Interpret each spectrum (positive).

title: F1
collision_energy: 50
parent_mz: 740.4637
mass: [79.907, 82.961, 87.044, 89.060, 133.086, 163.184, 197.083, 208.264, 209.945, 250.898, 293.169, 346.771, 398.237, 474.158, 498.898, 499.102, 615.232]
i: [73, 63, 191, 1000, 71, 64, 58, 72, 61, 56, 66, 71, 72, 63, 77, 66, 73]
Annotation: [M+NH4]+ of C32H66O17, probably HO-PEG16-OH, OCCOCCOCCOCCOCCOCCOCCOCCOCCOCCOCCOCCOCCOCCOCCOCCO. This scan alone may not settle the call.
Peaks:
133.086 C6H13O3+ (*CCOCCOCCO)
89.060 C4H9O2+ (*CCOCCO)
87.044 C4H7O2+
Structure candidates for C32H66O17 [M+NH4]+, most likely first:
HO-PEG16-OH, OCCOCCOCCOCCOCCOCCOCCOCCOCCOCCOCCOCCOCCOCCOCCOCCO, p=0.78
other, p=0.22

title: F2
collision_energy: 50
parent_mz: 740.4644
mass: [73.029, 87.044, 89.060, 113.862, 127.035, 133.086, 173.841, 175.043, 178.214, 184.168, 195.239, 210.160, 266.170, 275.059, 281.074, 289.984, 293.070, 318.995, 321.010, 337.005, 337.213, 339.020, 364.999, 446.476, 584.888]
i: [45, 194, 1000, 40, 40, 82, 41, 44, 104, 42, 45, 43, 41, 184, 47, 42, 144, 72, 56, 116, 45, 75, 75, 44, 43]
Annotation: Tentatively HO-PEG16-OH, OCCOCCOCCOCCOCCOCCOCCOCCOCCOCCOCCOCCOCCOCCOCCOCCO or a related isomer (C32H66O17, [M+NH4]+).
Peaks:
133.086 C6H13O3+
89.060 C4H9O2+
87.044 C4H7O2+
73.029 C3H5O2+
Structure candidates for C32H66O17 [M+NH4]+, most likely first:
HO-PEG16-OH, OCCOCCOCCOCCOCCOCCOCCOCCOCCOCCOCCOCCOCCOCCOCCOCCO, p=0.43
other, p=0.57

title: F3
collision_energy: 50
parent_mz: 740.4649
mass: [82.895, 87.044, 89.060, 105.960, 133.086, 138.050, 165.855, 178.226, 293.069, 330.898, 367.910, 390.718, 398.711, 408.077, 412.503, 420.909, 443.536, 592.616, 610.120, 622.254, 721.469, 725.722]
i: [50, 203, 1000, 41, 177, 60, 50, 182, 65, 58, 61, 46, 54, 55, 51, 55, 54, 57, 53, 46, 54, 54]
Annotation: [M+NH4]+ of C32H66O17, probably HO-PEG16-OH, OCCOCCOCCOCCOCCOCCOCCOCCOCCOCCOCCOCCOCCOCCOCCOCCO.
Peaks:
133.086 C6H13O3+ (*CCOCCOCCO)
89.060 C4H9O2+ (*CCOCCO)
87.044 C4H7O2+
Structure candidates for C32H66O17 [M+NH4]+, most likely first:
HO-PEG16-OH, OCCOCCOCCOCCOCCOCCOCCOCCOCCOCCOCCOCCOCCOCCOCCOCCO, p=0.83
other, p=0.17

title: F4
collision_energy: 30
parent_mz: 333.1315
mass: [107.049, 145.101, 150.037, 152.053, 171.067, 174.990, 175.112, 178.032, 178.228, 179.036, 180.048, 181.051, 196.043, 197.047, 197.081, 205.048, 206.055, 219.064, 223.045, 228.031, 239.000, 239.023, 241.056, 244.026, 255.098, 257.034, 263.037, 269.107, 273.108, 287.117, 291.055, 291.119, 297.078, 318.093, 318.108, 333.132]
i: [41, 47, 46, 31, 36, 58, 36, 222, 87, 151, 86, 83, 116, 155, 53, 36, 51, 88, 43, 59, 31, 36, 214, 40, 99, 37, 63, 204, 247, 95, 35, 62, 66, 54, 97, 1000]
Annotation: C16H22NaO6+; most likely C16H22O6 as [M+Na]+. No structure assigned.

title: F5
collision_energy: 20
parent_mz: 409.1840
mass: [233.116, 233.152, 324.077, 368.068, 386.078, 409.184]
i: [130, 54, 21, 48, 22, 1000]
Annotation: Composition C16H34KO9+; not identified further. Another ion of the same compound would help confirm this.

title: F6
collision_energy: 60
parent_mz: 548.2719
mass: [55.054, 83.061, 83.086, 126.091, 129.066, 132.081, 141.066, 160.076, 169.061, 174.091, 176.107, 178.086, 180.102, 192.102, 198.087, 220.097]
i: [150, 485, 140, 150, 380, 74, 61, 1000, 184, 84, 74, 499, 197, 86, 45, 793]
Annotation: Fragments with one fitting formula: 174.091 C11H12NO+, 169.061 C7H9N2O3+, 141.066 C6H9N2O2+, 132.081 C9H10N+, 129.066 C5H9N2O2+, 126.091 C7H12NO+, 83.086 C6H11+, 83.061 C4H7N2+, 55.054 C4H7+. Tentative formulas, best first: C26H38N5O8+ 0.22. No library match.

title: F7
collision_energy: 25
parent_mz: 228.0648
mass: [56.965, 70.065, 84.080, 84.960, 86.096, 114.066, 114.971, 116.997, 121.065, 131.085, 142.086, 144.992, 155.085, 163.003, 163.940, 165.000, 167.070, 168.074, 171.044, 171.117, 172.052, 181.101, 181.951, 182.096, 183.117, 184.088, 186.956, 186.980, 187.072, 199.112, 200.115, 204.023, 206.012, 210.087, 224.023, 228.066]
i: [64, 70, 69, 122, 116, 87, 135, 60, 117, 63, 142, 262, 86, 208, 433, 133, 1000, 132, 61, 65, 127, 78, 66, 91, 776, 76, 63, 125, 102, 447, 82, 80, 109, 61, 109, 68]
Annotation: Fragments with one fitting formula: 131.085 C10H11+, 121.065 C8H9O+, 114.066 C4H8N3O+, 86.096 C5H12N+, 84.080 C5H10N+, 70.065 C4H8N+. Formula: undetermined. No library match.

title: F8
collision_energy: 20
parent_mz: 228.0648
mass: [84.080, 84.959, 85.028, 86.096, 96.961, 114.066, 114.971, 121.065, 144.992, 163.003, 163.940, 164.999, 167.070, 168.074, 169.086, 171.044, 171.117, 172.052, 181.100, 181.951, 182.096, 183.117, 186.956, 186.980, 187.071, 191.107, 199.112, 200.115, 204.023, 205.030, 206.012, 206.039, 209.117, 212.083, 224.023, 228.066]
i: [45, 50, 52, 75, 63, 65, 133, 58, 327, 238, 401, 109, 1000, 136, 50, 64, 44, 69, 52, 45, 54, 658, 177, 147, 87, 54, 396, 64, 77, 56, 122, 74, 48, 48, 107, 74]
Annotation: Fragments with one fitting formula: 121.065 C8H9O+, 114.066 C4H8N3O+, 86.096 C5H12N+, 85.028 C4H5O2+. Formula: undetermined. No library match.

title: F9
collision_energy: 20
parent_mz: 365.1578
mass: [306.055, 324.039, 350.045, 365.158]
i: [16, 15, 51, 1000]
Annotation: Composition C14H30KO8+; not identified further. Another ion of the same compound would help confirm this.

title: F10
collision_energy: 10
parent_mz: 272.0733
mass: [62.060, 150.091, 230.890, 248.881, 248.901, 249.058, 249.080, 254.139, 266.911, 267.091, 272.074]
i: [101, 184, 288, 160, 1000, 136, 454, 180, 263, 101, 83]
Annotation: Fragments with one fitting formula: 62.060 C2H8NO+. Formula: undetermined. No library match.

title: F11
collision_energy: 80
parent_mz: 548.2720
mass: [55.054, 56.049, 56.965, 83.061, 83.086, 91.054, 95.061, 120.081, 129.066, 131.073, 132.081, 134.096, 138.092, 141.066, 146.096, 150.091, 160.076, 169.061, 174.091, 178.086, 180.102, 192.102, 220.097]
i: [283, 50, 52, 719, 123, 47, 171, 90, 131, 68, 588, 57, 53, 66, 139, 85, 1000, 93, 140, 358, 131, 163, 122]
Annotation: Fragments with one fitting formula: 169.061 C7H9N2O3+, 150.091 C9H12NO+, 146.096 C10H12N+, 141.066 C6H9N2O2+, 138.092 C8H12NO+, 134.096 C9H12N+, 132.081 C9H10N+, 129.066 C5H9N2O2+, 120.081 C8H10N+, 95.061 C5H7N2+, 83.086 C6H11+, 83.061 C4H7N2+, 55.054 C4H7+. Tentative formulas, best first: C26H38N5O8+ 0.21. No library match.

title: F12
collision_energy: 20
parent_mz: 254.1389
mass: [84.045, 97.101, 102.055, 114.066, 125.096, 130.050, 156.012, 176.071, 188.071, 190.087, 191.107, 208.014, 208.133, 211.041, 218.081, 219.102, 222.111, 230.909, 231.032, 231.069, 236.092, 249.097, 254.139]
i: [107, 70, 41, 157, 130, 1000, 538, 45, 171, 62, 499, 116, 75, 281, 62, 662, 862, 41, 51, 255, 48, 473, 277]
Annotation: Ion formula probably C13H20NO4+.

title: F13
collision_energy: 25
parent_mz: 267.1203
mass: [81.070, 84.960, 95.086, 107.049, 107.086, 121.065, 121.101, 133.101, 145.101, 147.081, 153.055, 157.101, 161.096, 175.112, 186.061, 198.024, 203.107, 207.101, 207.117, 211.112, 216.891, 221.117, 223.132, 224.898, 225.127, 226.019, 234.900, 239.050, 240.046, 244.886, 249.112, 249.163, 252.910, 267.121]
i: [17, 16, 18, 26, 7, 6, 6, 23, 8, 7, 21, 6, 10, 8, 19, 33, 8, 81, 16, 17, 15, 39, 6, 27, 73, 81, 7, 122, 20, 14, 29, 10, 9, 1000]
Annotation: Fragments with one fitting formula: 107.086 C8H11+, 95.086 C7H11+, 81.070 C6H9+. Formula: undetermined. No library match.

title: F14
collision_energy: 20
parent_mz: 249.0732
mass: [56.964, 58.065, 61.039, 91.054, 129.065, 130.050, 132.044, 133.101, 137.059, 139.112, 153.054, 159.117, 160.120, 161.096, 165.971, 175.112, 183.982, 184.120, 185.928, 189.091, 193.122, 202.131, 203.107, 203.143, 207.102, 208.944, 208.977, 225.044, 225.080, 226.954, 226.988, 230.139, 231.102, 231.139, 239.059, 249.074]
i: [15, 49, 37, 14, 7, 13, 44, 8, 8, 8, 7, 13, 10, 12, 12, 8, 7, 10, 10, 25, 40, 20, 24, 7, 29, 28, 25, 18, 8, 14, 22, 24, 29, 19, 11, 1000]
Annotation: Fragments with one fitting formula: 132.044 C8H6NO+, 130.050 C5H8NO3+, 58.065 C3H8N+. Formula: undetermined. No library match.

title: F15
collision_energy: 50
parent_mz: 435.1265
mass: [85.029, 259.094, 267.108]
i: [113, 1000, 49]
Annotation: Ion formula probably C19H24NaO10+.
Peaks:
267.108 C10H19O8+
259.094 C13H16NaO4+
85.029 C4H5O2+

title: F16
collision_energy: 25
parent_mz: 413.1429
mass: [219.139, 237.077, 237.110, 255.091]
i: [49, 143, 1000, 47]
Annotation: C17H26NaO10+; most likely C17H26O10 as [M+Na]+. No structure assigned.
Peaks:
237.110 C11H18NaO4+
237.077 C12H13O5+
219.139 C14H19O2+

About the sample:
Study organism: Homo sapiens
Dataset: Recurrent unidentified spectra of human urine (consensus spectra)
